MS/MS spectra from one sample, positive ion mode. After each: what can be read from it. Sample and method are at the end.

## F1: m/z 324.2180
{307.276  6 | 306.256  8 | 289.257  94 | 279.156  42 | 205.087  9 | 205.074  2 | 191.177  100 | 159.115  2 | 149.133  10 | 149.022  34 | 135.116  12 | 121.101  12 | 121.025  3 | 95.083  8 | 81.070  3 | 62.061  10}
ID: By mass alone: 149.133 C11H17+, 135.116 C10H15+, 121.101 C9H13+, 62.061 C2H8NO+. No confident formula. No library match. RT 2.0 min.

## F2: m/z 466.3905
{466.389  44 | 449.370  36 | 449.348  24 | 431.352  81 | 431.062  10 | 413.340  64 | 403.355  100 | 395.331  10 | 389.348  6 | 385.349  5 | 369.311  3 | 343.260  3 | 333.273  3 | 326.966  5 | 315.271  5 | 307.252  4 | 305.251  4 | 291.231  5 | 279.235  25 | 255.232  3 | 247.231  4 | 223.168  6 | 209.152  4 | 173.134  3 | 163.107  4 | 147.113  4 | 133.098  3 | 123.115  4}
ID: Tentatively the lipid FA 28:4;O2 (C28H48O4, [M+NH4]+). RT 2.1 min.
Assigned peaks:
- m/z 466.389 precursor
- m/z 431.352 C28H47O3+
- m/z 413.340 C28H45O2+
- m/z 403.355 C27H47O2+
- m/z 395.331 C28H43O+
- m/z 291.231 C19H31O2+
- m/z 223.168 C14H23O2+

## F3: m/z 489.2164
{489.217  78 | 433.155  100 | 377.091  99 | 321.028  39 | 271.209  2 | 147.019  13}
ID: Ion formula probably C23H39O7P2+. This ion alone may not settle the call. RT 2.1 min.
Assigned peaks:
- m/z 489.217 precursor
- m/z 433.155 C19H31O7P2+
- m/z 377.091 C15H23O7P2+
- m/z 321.028 C11H15O7P2+

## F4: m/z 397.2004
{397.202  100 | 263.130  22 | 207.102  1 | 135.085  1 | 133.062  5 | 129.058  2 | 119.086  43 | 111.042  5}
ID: Ion formula probably C24H29O5+. This spectrum alone may not be enough to confirm it. RT 2.1 min.
Assigned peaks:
- m/z 397.202 precursor
- m/z 119.086 C9H11+

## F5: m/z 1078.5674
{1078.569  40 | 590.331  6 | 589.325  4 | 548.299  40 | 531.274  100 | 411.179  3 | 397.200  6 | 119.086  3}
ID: Ion formula probably C66H80NO12+. This ion alone may not settle the call. Some main peaks are unassigned, so the spectrum may be mixed. RT 2.1 min.

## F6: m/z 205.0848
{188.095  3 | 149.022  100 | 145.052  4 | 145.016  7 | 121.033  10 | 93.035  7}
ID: Ion formula probably C12H13O3+. A better scan would help confirm this. RT 2.1 min.
Structure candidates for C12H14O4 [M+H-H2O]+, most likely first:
- Diethyl phthalate, CCOC(=O)c1ccccc1C(=O)OCC, p=0.17
- not listed, p=0.83
Assigned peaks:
- m/z 149.022 C8H5O3+

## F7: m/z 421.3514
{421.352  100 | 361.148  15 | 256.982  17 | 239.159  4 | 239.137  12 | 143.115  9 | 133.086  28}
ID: Composition C23H49O6+; not identified further. This ion alone may not settle the call. RT 2.2 min.

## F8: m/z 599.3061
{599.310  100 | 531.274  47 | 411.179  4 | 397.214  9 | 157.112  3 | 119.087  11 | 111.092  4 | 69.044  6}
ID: By mass alone: 111.092 C6H11N2+, 69.044 C3H5N2+. No confident formula. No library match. RT 2.2 min.

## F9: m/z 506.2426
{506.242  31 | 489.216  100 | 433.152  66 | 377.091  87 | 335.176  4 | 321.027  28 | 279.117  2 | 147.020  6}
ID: C23H42NO7P2+; most likely C23H38O7P2 as [M+NH4]+. No structure assigned. RT 2.2 min.
Structure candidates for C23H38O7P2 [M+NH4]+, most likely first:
- CC(C)(C)c1cc(C(C)(C)C)c(OP2OCC3(CO2)COP(=O)(O)OC3)c(C(C)(C)C)c1 (in silico), p=0.18
- not listed, p=0.82
Assigned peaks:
- m/z 506.242 precursor
- m/z 489.216 C23H39O7P2+
- m/z 433.152 C19H31O7P2+
- m/z 377.091 C15H23O7P2+
- m/z 335.176 C19H28O3P+
- m/z 321.027 C11H15O7P2+
- m/z 147.020 C5H8O3P+

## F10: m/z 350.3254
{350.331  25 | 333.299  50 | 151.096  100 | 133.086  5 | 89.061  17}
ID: [M+NH4]+ of C19H40O4; a weak lead is 2-[2-(2-tridecoxyethoxy)ethoxy]ethanol, CCCCCCCCCCCCCOCCOCCOCCO or something close to it. Likely class: Organooxygen compounds. RT 2.2 min.
Structure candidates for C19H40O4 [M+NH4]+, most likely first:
- 2-[2-(2-tridecoxyethoxy)ethoxy]ethanol, CCCCCCCCCCCCCOCCOCCOCCO, p=0.51
- not listed, p=0.49
Assigned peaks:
- m/z 333.299 C19H41O4+
- m/z 151.096 C6H15O4+

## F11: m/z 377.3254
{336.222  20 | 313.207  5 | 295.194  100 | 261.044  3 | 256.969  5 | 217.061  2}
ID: Ion formula probably C21H45O5+. A better scan would help confirm this. RT 2.2 min.

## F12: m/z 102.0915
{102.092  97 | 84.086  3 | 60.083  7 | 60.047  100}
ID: Ion formula probably C5H12NO+. RT 2.3 min.

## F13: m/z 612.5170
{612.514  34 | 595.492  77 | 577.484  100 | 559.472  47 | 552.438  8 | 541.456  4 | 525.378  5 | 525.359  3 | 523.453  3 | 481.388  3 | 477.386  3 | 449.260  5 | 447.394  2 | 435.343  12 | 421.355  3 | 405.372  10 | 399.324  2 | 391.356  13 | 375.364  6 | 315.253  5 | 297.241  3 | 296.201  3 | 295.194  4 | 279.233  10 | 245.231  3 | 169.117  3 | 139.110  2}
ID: C36H70NO6+; most likely C36H66O6 as [M+NH4]+. No structure assigned. RT 2.3 min.
Assigned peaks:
- m/z 612.514 precursor
- m/z 595.492 C36H67O6+
- m/z 577.484 C36H65O5+
- m/z 559.472 C36H63O4+
- m/z 405.372 C27H49O2+
- m/z 391.356 C26H47O2+
- m/z 315.253 C18H35O4+

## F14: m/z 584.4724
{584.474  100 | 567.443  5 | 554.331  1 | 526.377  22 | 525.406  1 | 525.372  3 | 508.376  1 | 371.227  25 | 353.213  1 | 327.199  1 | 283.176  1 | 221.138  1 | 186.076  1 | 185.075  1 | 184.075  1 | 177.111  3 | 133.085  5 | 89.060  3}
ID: [M+NH4]+ of C30H62O9; a weak lead is CCCCCCCCCCCCCCOCCOCCOCCOCCOCCOCCOCCOCCO or something close to it. Likely class: Organooxygen compounds. RT 2.3 min.
Structure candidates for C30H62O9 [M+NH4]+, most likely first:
- CCCCCCCCCCCCCCOCCOCCOCCOCCOCCOCCOCCOCCO, p=0.39
- CCCCCCCCCCCCC(C)OCCOCCOCCOCCOCCOCCOCCOCCO (in silico), p=0.05
- not listed, p=0.56
Assigned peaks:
- m/z 584.474 precursor
- m/z 371.227 C16H35O9+
- m/z 327.199 C14H31O8+
- m/z 177.111 C8H17O4+
- m/z 133.085 C6H13O3+
- m/z 89.060 C4H9O2+

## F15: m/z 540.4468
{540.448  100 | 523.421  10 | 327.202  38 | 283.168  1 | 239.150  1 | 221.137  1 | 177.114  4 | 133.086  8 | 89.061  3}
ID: C28H62NO8+; most likely C28H58O8 as [M+NH4]+. No structure assigned. RT 2.4 min.
Structure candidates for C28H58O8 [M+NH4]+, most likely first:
- CCCCCCCCCCCCCCOCCOCCOCCOCCOCCOCCOCCO, p=0.26
- CCCCCCCCCCCCC(C)OCCOCCOCCOCCOCCOCCOCCO (in silico), p=0.06
- not listed, p=0.68
Assigned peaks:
- m/z 540.448 precursor
- m/z 523.421 C28H59O8+
- m/z 327.202 C14H31O8+

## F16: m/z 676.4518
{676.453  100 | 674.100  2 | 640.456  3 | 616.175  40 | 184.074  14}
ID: Ion formula probably C35H67NO9P+. A better scan would help confirm this. RT 2.5 min.

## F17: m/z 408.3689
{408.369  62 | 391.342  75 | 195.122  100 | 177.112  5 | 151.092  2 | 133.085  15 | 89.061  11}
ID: [M+NH4]+ of C22H46O5; a weak lead is 2-[2-[2-(2-tetradecoxyethoxy)ethoxy]ethoxy]ethanol, CCCCCCCCCCCCCCOCCOCCOCCOCCO or something close to it. Likely class: Organooxygen compounds. RT 2.6 min.
Structure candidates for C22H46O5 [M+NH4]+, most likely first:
- 2-[2-[2-(2-tetradecoxyethoxy)ethoxy]ethoxy]ethanol, CCCCCCCCCCCCCCOCCOCCOCCOCCO, p=0.51
- not listed, p=0.49
Assigned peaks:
- m/z 408.369 precursor
- m/z 391.342 C22H47O5+
- m/z 195.122 C8H19O5+

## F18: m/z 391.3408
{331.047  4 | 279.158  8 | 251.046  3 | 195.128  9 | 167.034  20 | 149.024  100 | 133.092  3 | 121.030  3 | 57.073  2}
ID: Composition C22H47O5+; not identified further. This ion alone may not settle the call. RT 2.7 min.

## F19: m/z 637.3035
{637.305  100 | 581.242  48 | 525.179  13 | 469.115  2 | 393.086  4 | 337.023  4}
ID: Ion formula probably C33H51O8P2+. This ion alone may not settle the call. RT 2.7 min.
Assigned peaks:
- m/z 637.305 precursor
- m/z 581.242 C29H43O8P2+
- m/z 525.179 C25H35O8P2+
- m/z 469.115 C21H27O8P2+
- m/z 393.086 C15H23O8P2+
- m/z 337.023 C11H15O8P2+

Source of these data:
Run type: pooled QC
Method: positive mode QTOF
Data set: Metabolomics Workbench ST000680 - GNPS - Functional genomics study on Non Alcoholic fatty liver disease (NAFLD) - part III
Repository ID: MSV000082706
